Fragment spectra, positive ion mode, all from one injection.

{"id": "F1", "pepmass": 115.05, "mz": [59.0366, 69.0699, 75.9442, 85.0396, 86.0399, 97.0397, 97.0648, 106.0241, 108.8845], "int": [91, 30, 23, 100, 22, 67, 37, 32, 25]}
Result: Fragments with one fitting formula: 97.0397 C4H5N2O+, 85.0396 C3H5N2O+. No formula scored well. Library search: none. Eluted at 14.4 min.

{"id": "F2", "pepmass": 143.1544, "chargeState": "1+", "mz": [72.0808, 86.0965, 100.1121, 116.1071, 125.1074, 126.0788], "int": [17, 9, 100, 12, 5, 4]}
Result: Fragments with one fitting formula: 100.1121 C6H14N+, 86.0965 C5H12N+, 72.0808 C4H10N+. No formula scored well. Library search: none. Eluted at 12.7 min.

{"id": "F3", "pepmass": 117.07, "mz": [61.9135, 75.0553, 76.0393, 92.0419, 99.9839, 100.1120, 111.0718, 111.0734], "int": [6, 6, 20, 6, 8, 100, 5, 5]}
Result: No formula scored well. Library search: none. Eluted at 8.7 min.

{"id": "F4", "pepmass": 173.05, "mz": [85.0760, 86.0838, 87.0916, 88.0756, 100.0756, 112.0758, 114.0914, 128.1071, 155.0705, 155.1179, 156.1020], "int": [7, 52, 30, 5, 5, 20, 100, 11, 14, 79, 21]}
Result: Fragments with one fitting formula: 85.0760 C4H9N2+. No formula scored well. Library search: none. Eluted at 12.2 min.

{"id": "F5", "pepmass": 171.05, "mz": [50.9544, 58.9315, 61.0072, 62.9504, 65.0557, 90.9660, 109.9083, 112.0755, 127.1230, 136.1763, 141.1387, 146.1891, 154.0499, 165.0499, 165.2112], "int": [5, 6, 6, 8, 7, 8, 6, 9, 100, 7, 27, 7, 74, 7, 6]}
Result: No formula scored well. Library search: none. Eluted at 12.3 min.

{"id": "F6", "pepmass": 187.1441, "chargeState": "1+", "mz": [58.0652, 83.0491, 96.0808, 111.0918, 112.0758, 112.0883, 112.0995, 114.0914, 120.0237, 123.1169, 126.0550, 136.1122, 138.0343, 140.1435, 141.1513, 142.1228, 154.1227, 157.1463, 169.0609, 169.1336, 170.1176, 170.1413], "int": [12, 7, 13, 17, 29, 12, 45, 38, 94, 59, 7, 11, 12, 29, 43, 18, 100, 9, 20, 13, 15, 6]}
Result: Fragments with one fitting formula: 140.1435 C9H18N+, 123.1169 C9H15+, 111.0918 C6H11N2+, 96.0808 C6H10N+, 58.0652 C3H8N+. No formula scored well. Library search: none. Eluted at 12.9 min.

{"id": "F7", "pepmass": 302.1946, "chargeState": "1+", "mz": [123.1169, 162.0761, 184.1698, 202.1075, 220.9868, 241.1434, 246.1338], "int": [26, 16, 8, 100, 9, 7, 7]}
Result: Fragments with one fitting formula: 123.1169 C9H15+. No formula scored well. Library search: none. Eluted at 12.2 min.

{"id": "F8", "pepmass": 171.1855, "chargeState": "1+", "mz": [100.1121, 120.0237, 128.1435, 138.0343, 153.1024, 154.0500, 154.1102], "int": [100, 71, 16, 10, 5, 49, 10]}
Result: Fragments with one fitting formula: 128.1435 C8H18N+, 100.1121 C6H14N+. No formula scored well. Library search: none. Eluted at 12.9 min.

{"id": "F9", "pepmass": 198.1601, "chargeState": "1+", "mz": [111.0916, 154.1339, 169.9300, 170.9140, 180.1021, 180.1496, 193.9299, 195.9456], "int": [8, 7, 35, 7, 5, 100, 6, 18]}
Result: Fragments with one fitting formula: 111.0916 C6H11N2+. No formula scored well. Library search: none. Eluted at 9.5 min.

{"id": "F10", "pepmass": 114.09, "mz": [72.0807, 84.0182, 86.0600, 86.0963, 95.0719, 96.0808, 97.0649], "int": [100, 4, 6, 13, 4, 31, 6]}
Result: Fragments with one fitting formula: 96.0808 C6H10N+, 86.0963 C5H12N+, 86.0600 C4H8NO+, 72.0807 C4H10N+. No formula scored well. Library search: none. Eluted at 8.7 min.

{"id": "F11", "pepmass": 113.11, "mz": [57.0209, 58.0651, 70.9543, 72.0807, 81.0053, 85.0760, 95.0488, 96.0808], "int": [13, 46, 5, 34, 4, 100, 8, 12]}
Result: No formula scored well. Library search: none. Eluted at 12.9 min.

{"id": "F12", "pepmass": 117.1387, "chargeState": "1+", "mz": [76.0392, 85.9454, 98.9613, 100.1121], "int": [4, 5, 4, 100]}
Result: Fragments with one fitting formula: 100.1121 C6H14N+. No formula scored well. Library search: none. Eluted at 12.7 min.

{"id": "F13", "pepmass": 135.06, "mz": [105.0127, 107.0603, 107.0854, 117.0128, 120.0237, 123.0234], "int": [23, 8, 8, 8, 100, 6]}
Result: No formula scored well. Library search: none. Eluted at 14.1 min.

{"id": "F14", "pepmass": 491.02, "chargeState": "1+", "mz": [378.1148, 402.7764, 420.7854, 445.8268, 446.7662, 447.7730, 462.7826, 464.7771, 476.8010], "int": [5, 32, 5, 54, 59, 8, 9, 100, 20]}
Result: Reads as inorganic or metal-containing ion. Eluted at 9.8 min.

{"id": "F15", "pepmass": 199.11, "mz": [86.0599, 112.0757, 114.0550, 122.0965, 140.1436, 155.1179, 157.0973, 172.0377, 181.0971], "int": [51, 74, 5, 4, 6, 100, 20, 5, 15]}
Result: No formula scored well. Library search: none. Eluted at 12.2 min.

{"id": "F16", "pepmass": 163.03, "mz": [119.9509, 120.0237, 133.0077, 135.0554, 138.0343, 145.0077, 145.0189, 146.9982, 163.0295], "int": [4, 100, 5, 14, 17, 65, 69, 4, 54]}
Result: No formula scored well. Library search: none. Eluted at 13.0 min.

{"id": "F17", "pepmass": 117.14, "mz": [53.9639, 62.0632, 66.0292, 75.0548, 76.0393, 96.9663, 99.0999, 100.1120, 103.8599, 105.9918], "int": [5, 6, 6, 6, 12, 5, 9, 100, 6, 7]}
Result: Fragments with one fitting formula: 100.1120 C6H14N+. No formula scored well. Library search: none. Eluted at 8.7 min.

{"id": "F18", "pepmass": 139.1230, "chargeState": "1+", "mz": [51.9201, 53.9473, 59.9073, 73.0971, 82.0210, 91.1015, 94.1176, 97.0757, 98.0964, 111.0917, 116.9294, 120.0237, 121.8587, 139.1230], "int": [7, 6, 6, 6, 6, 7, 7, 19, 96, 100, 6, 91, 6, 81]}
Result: Fragments with one fitting formula: 111.0917 C6H11N2+, 98.0964 C6H12N+, 97.0757 C5H9N2+. No formula scored well. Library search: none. Eluted at 12.7 min.

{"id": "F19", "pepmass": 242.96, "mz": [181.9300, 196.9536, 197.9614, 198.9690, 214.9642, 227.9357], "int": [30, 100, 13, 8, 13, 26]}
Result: No formula scored well. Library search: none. Eluted at 9.6 min.

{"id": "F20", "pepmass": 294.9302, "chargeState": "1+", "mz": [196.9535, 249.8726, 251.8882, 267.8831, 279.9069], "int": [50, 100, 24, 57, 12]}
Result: Reads as inorganic or metal-containing ion. Eluted at 9.8 min.

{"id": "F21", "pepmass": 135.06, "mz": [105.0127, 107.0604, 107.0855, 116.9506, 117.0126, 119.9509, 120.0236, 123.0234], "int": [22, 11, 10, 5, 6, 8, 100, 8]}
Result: No formula scored well. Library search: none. Eluted at 14.6 min.

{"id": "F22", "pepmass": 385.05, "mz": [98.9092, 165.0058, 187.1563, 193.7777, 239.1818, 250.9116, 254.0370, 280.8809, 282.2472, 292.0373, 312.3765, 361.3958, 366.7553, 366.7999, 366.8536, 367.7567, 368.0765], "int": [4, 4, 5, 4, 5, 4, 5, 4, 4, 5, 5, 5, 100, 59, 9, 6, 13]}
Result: Reads as inorganic or metal-containing ion. Eluted at 9.6 min.

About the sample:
Source given for the study: environmental samples
Mass spectrometer: LTQ Orbitrap Velos Pro
Microcosm type: biotic
Setting: West Elk stream
Treatment: DBNPA biocide
Health: hydraulic fracturing unimpacted
Material: stream water
Time: day 28
Dataset: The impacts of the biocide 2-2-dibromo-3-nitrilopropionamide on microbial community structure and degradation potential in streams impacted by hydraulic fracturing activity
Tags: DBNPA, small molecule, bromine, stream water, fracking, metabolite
